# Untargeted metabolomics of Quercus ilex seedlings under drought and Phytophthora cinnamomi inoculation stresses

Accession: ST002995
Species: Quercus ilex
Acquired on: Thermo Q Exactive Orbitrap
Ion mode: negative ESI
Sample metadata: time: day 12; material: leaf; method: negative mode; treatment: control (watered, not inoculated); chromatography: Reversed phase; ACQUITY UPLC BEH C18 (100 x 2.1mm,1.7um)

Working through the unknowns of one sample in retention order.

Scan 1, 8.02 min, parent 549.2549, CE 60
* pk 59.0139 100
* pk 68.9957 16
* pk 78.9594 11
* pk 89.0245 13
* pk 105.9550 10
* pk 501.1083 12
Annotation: Tentative composition C25H41O13-. Estimated probability 0.50.
Peak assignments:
  59.0139 C2H3O2-
  89.0245 C3H5O3-

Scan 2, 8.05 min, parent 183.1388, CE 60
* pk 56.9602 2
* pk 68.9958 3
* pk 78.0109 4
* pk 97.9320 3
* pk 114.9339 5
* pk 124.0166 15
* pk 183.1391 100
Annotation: Ion formula C11H19O2-; adduct and structure open. Possibly formed in the source.

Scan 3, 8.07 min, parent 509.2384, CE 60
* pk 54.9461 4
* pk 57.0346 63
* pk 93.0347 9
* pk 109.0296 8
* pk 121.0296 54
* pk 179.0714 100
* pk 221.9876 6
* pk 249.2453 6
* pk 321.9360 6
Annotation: Candidate ion formulas, none certain: C26H37O10- 0.88. Top candidate: [M-H]- of C26H38O10. Under C26H37O10-: fragment formulas: 179.0714 C10H11O3-, 121.0296 C7H5O2-, 109.0296 C6H5O2-, 93.0347 C6H5O-, 57.0346 C3H5O-. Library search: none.

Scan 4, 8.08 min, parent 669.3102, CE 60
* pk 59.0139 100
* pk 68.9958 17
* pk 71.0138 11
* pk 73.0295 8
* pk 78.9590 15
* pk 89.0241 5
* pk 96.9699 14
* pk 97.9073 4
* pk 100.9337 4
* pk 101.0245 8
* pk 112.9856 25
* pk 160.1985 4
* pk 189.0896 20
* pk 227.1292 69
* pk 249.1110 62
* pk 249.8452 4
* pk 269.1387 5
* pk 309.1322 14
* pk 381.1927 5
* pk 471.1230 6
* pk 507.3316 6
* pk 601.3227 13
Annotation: Small ions: 101.0245 C4H5O3-, 89.0241 C3H5O3-, 73.0295 C3H5O2-, 71.0138 C3H3O2-, 59.0139 C2H3O2-. Formula: undetermined. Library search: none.

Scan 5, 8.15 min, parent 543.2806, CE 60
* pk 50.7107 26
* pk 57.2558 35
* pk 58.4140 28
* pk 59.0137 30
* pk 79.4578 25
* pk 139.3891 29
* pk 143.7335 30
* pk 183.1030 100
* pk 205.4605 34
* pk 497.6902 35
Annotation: Tentative composition C27H43O11-. Much of the strong signal is not assigned to this ion.

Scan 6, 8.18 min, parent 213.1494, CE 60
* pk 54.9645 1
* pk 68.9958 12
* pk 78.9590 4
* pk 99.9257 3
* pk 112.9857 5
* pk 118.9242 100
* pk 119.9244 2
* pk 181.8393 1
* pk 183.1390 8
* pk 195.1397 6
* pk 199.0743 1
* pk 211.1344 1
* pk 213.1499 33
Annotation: Tentative composition C12H21O3-. Much of the strong signal is not assigned to this ion.

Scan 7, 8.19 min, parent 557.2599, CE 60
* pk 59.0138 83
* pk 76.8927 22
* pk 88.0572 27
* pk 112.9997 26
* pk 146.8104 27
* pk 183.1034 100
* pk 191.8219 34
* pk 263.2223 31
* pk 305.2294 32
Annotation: Tentative composition C27H41O12-. Estimated probability 0.68.
Peak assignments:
  59.0138 C2H3O2-
  183.1034 C10H15O3-
  263.2223 C14H31O4-

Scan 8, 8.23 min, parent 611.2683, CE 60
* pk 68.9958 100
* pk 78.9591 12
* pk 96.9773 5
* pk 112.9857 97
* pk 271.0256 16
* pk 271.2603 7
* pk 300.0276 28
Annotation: Tentative composition C28H44NaO13-. Another ion of the same compound would help confirm this. Estimated probability 0.76.
Peak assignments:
  68.9958 CH2NaO2-
  112.9857 C2H2NaO4-
  300.0276 C15H8O7-•

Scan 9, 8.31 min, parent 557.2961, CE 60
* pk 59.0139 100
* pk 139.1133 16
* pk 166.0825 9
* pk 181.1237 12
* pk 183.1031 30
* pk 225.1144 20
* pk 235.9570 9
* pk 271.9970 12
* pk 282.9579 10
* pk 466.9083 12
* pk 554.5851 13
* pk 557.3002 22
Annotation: Small ions: 139.1133 C9H15O-, 59.0139 C2H3O2-. Candidate ion formulas, none certain: C23H50N4O5PS2- 0.41. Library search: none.

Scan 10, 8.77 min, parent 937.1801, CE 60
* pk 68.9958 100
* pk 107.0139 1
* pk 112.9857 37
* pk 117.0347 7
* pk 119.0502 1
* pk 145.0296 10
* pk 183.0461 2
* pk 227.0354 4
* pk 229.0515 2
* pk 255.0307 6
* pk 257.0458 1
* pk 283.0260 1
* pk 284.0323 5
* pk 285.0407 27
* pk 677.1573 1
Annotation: Tentative composition C45H36F3O19-. Another ion of the same compound would help confirm this. Estimated probability 0.87.
Peak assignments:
  68.9958 CF3-
  112.9857 C2F3O2-
  117.0347 C8H5O-
  145.0296 C9H5O2-
  285.0407 C15H9O6-

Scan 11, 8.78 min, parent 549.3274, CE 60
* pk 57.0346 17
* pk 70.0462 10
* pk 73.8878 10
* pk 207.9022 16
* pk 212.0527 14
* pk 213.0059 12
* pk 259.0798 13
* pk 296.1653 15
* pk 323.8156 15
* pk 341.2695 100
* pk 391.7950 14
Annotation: Tentative composition C27H49O11-.

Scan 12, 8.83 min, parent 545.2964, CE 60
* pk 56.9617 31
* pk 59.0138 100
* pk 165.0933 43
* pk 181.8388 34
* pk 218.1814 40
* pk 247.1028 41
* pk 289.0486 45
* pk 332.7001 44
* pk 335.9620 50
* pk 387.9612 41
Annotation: Tentative composition C27H45O11-. Much of the strong signal is not assigned to this ion.

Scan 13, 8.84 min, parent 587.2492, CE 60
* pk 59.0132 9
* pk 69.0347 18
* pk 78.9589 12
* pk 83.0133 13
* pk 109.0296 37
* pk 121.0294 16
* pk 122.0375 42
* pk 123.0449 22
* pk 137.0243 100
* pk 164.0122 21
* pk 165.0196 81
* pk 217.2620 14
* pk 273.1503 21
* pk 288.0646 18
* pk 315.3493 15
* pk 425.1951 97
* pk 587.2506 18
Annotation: Small ions: 123.0449 C7H7O2-, 109.0296 C6H5O2-, 69.0347 C4H5O-. Formula: undetermined. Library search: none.

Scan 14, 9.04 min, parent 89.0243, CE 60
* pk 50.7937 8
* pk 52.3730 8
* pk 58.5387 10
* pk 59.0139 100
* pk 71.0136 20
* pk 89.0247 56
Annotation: C3H5O3-; most likely C3H6O3 as [M-H]-. No structure assigned. Class: Organooxygen compounds. Estimated probability 0.99.
Peak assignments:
  59.0139 C2H3O2- (CH2O lost)
  71.0136 C3H3O2- (H2O lost)
  89.0247 precursor
Ranked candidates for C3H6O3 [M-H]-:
  Glyceraldehyde, O=CC(O)CO: 0.09
  3-hydroxypropionic acid, O=C(O)CCO: 0.09
  Lactic acid, CC(O)C(=O)O: 0.05
  none of these: 0.77

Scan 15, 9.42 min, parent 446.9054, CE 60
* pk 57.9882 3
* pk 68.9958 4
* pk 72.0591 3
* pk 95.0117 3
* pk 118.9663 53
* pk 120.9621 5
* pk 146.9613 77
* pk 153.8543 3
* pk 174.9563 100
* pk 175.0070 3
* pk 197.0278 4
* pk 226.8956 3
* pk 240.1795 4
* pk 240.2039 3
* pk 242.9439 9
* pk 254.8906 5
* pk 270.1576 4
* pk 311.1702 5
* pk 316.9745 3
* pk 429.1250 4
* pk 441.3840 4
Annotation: Reads as inorganic or metal-containing ion. Estimated probability 0.80.

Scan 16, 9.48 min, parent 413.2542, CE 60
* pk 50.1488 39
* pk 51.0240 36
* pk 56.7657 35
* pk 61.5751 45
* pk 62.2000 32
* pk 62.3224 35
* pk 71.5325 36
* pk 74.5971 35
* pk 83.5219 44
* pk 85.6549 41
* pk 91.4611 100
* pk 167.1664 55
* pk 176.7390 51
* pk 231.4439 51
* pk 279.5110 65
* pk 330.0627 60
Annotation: Tentative composition C22H37O7-. Much of the strong signal is not assigned to this ion.

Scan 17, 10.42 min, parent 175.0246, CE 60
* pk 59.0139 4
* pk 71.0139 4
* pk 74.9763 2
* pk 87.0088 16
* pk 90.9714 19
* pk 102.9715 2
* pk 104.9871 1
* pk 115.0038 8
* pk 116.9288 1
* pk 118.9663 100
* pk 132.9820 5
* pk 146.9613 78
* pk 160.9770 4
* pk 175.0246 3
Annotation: Tentative composition C6H7O6-. The call may need more than this one scan. Much of the strong signal is not assigned to this ion. The spectrum may be mixed.

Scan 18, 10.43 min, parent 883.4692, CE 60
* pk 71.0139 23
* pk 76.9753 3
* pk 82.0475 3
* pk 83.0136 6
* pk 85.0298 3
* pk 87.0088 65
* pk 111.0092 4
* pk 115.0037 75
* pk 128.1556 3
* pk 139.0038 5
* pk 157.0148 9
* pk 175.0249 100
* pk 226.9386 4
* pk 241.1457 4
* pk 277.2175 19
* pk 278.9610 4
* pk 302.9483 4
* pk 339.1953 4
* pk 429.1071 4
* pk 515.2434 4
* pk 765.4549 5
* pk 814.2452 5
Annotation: Tentative composition C45H71O17-. Estimated probability 0.65.
Peak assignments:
  71.0139 C3H3O2-
  83.0136 C4H3O2-
  87.0088 C3H3O3-
  111.0092 C5H3O3-
  115.0037 C4H3O4-
  157.0148 C6H5O5-
  175.0249 C6H7O6-
  277.2175 C18H29O2-

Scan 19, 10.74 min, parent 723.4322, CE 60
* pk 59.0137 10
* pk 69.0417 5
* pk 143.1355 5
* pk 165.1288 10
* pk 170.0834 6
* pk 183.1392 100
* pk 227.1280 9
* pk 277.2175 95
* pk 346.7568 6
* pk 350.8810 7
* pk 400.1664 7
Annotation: Tentative composition C39H63O12-. Estimated probability 0.50.
Peak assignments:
  59.0137 C2H3O2-
  165.1288 C11H17O-
  183.1392 C11H19O2-
  277.2175 C18H29O2-

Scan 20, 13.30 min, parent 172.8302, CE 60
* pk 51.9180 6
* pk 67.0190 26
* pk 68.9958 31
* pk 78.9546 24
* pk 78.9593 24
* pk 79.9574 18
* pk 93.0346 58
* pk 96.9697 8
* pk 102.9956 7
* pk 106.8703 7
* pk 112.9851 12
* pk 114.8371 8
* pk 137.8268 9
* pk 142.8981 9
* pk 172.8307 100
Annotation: Formula: undetermined. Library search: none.
